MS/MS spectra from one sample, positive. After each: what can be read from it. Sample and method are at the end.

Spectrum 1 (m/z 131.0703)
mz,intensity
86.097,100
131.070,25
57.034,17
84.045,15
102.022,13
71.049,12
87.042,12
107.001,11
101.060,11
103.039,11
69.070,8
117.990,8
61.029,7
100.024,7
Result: Precursor loses C2H4 to 103.039, CH2O to 101.060, C2H4O2 to 71.049. Fragments with one fitting formula: 103.039 C4H7O3+, 101.060 C5H9O2+, 84.045 C4H6NO+, 71.049 C4H7O+, 69.070 C5H9+, 61.029 C2H5O2+, 57.034 C3H5O+. No confident formula. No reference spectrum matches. Retention time: 0.4 min.

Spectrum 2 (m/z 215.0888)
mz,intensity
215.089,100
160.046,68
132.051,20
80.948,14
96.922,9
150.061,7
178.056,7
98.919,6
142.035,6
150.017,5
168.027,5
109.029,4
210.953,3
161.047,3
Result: The ion is C8H16NaO5+. This ion alone may not settle the call. Much of the strong signal is not assigned to this ion. Retention time: 0.4 min.

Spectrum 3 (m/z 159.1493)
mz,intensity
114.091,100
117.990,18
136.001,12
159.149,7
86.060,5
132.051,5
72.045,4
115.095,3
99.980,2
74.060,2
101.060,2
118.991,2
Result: Likely formula C8H18N2O ([M+H]+, ion C8H19N2O+). Retention time: 0.4 min.
Fragment ions: 72.045 C3H6NO+ (loss of C5H13N) | 86.060 C4H8NO+ (loss of C4H11N) | 114.091 C6H12NO+ (loss of C2H7N) | 159.149 precursor

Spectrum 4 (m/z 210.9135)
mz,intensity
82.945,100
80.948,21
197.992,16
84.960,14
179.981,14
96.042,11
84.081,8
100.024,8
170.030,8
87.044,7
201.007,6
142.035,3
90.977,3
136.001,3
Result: Likely inorganic or metal-containing ion. A better scan would help confirm this. Retention time: 0.3 min.

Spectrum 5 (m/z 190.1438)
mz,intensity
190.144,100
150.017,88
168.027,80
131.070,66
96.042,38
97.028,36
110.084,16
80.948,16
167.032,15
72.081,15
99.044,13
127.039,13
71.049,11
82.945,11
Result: Best ion formula, uncertain: C9H20NO3+. Retention time: 0.4 min.

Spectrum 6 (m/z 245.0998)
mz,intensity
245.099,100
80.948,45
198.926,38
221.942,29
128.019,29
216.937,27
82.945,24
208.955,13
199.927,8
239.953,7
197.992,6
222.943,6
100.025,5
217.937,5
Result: No confident formula. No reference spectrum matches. Retention time: 0.4 min.

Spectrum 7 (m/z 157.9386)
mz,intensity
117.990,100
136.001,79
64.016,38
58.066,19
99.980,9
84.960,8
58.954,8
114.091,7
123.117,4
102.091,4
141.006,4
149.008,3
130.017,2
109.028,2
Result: No confident formula. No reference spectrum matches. Retention time: 0.3 min.

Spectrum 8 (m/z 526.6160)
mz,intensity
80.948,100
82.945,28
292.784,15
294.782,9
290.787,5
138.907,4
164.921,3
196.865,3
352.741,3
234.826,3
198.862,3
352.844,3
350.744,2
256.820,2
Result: Likely inorganic or metal-containing ion. Retention time: 0.3 min.

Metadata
Source given for the study: environmental samples
MS platform: Q Exactive
Study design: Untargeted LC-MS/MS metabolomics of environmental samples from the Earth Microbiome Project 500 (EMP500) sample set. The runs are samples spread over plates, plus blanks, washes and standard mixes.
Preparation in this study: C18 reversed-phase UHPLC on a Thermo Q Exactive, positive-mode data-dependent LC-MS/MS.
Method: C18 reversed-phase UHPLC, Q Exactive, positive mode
Dataset: EMP 500 Metabolomics
Keywords: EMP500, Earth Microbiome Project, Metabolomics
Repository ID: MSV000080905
